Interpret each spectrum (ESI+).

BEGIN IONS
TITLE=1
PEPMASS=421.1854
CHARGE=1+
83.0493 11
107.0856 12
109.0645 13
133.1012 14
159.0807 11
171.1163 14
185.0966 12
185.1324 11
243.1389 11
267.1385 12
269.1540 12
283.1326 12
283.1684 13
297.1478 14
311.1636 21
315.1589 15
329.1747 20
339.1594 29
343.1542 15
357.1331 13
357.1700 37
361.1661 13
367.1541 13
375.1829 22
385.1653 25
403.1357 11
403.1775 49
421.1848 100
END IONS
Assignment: Small ions: 171.1163 C13H15+, 133.1012 C10H13+, 107.0856 C8H11+. Eluted at 6.0 min.

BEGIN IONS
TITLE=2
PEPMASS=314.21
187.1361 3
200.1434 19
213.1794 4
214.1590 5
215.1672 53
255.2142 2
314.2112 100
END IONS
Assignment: No confident match or formula. Eluted at 6.2 min.

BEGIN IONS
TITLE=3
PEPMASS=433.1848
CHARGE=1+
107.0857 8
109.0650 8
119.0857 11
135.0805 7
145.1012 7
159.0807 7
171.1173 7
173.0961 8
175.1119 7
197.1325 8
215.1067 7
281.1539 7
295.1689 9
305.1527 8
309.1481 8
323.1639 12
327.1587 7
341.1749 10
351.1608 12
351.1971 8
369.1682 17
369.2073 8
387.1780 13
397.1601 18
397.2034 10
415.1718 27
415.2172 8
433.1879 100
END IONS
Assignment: Small ions: 119.0857 C9H11+, 109.0650 C7H9O+, 107.0857 C8H11+. Eluted at 6.2 min.

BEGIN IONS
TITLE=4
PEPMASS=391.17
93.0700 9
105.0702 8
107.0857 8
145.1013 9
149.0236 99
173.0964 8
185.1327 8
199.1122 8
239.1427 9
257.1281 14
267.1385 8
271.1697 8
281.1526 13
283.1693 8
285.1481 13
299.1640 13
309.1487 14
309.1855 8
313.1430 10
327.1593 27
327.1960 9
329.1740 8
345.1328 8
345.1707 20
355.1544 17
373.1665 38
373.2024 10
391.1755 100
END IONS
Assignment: Likely calcium adduct ion: CaC16H33NO5S+. Eluted at 6.2 min.

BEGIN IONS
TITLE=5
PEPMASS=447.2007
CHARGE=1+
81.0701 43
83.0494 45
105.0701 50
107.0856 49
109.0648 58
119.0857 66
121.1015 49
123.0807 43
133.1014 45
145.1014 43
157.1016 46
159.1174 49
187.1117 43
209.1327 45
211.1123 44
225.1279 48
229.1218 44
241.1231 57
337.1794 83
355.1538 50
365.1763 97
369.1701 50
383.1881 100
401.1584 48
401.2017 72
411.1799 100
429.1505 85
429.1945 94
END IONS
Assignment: Small ions: 119.0857 C9H11+, 109.0648 C7H9O+, 105.0701 C8H9+. Eluted at 6.2 min.

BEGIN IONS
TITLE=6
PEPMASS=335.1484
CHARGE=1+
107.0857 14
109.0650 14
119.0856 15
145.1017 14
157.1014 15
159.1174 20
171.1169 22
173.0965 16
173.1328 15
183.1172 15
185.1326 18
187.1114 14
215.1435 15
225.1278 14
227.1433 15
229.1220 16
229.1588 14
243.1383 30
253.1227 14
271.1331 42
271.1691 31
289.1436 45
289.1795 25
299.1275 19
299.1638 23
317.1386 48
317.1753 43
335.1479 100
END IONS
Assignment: Small ions: 173.1328 C13H17+, 171.1169 C13H15+, 159.1174 C12H15+. Eluted at 6.3 min.

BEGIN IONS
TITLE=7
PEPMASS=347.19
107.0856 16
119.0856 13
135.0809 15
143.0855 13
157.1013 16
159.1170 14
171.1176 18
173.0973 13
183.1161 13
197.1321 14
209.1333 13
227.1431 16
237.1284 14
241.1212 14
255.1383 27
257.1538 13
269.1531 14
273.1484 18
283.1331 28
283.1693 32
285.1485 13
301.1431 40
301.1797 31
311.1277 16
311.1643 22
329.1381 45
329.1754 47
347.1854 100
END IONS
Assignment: Small ions: 171.1176 C13H15+, 135.0809 C9H11O+, 107.0856 C8H11+. Eluted at 6.3 min.

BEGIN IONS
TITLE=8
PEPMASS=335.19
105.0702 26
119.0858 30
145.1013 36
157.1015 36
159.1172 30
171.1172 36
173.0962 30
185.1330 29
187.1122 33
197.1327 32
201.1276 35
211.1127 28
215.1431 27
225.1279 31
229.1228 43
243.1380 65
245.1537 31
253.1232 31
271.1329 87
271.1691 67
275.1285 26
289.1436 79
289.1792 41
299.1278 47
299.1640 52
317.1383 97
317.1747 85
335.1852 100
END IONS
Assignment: Likely calcium adduct ion: CaC18H31O3+. Eluted at 6.3 min.

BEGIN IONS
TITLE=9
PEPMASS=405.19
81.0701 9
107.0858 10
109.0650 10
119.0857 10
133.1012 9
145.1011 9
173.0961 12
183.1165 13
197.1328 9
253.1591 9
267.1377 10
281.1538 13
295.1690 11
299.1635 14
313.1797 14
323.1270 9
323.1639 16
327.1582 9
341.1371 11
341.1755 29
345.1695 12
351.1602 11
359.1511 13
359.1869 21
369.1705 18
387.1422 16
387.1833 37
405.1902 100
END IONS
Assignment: Small ions: 119.0857 C9H11+, 109.0650 C7H9O+, 107.0858 C8H11+. Eluted at 6.4 min.

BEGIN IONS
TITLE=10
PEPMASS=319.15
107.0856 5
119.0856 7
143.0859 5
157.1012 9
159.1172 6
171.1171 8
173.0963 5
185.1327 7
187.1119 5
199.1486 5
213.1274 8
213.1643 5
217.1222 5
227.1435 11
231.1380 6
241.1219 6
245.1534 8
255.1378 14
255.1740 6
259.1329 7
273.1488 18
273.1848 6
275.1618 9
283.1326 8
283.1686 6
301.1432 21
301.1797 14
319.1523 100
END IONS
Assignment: Small ions: 159.1172 C12H15+, 143.0859 C11H11+, 119.0856 C9H11+. Eluted at 6.4 min.

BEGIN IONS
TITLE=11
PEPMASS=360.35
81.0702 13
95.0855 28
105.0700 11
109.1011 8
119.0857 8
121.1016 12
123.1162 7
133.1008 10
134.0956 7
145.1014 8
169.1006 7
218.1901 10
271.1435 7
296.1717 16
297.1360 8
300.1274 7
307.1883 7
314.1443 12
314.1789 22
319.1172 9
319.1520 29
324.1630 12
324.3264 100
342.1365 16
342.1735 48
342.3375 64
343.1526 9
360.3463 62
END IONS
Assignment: Small ions: 121.1016 C9H13+, 95.0855 C7H11+, 81.0702 C6H9+. Eluted at 6.4 min.

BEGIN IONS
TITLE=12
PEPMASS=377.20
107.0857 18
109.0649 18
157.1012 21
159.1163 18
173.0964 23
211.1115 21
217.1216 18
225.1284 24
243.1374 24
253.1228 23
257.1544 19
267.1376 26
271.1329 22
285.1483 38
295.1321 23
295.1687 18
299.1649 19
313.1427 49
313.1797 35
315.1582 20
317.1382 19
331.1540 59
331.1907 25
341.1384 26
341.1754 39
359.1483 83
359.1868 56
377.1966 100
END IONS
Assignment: Small ions: 159.1163 C12H15+, 109.0649 C7H9O+, 107.0857 C8H11+. Eluted at 6.4 min.

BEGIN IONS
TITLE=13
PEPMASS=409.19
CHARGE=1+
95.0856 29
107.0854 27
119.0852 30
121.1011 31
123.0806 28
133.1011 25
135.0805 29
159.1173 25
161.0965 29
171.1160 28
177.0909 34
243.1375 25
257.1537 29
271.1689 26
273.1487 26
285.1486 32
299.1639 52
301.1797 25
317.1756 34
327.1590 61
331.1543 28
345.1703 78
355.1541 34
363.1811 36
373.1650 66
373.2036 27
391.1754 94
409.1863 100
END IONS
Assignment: Likely calcium adduct ion: CaC17H36NO5Cl+. Eluted at 6.4 min.

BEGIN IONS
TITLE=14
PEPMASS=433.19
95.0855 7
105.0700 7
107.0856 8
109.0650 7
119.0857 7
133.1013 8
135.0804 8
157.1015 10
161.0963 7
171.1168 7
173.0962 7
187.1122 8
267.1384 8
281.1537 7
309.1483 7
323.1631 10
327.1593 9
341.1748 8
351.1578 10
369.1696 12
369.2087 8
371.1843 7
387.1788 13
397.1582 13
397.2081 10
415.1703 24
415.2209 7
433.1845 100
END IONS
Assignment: Small ions: 135.0804 C9H11O+, 133.1013 C10H13+, 107.0856 C8H11+. Eluted at 6.5 min.

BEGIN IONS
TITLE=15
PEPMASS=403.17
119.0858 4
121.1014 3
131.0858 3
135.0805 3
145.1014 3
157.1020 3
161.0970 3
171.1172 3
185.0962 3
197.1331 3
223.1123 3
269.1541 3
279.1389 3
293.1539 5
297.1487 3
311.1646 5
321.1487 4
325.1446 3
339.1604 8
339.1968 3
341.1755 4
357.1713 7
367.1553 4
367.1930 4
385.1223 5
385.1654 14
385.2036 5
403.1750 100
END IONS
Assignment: Likely calcium adduct ion: CaC17H33NO5S+. Eluted at 6.5 min.

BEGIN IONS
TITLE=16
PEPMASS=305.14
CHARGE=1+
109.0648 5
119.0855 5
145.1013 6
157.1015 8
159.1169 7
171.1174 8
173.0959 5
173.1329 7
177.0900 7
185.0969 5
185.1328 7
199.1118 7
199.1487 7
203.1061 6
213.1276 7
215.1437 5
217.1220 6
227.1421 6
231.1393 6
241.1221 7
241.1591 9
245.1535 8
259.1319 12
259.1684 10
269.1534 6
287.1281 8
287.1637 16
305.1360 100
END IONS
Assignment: Small ions: 173.1329 C13H17+, 171.1174 C13H15+, 159.1169 C12H15+. Eluted at 6.5 min.

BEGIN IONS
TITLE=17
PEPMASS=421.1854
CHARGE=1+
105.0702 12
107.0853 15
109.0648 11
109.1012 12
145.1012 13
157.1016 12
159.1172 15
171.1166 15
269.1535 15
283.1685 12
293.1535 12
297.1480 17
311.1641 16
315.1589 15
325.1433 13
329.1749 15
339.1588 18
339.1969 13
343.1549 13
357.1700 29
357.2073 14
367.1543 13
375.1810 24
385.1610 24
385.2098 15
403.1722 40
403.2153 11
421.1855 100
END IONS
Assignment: Small ions: 171.1166 C13H15+, 159.1172 C12H15+, 107.0853 C8H11+. Eluted at 6.6 min.

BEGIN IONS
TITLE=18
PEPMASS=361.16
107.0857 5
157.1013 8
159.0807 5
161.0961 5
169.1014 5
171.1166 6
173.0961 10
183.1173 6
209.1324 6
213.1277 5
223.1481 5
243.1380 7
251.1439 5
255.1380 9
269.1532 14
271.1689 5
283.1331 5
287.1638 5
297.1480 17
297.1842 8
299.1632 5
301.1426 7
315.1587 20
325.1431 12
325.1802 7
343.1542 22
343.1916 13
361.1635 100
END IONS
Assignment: Small ions: 171.1166 C13H15+, 169.1014 C13H13+, 107.0857 C8H11+. Eluted at 6.6 min.

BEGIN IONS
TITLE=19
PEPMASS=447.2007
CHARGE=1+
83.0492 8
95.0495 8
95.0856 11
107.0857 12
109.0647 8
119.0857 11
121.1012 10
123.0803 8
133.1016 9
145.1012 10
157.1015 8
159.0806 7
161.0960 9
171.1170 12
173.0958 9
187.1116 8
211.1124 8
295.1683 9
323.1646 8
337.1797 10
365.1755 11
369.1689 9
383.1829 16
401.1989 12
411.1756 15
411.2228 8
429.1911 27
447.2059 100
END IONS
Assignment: Small ions: 171.1170 C13H15+, 119.0857 C9H11+, 107.0857 C8H11+. Eluted at 6.6 min.

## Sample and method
Source given for the study: environmental samples
Instrument: Q Exactive
Study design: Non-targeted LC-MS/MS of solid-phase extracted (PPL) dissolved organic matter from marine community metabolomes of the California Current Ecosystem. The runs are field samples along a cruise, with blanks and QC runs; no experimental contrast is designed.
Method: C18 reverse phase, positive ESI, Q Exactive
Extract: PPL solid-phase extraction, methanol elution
Material: seawater dissolved organic matter
Dataset: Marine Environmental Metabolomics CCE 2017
